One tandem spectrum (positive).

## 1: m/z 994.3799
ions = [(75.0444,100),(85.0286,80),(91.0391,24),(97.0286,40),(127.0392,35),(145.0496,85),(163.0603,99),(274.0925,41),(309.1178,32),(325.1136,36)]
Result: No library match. No formula scored well. Fragments with one fitting formula: 163.0603 C6H11O5+, 145.0496 C6H9O4+, 127.0392 C6H7O3+, 97.0286 C5H5O2+, 91.0391 C3H7O3+, 85.0286 C4H5O2+, 75.0444 C3H7O2+. Commonly read as 163.0603 (hexose oxonium), though other structures fit. Retention time: 20 s.

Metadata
Organism: Homo sapiens
Acquired on: Q Exactive
Study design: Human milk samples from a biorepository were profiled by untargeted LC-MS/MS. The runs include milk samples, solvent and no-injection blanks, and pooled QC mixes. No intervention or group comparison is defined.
Run details: material: human milk
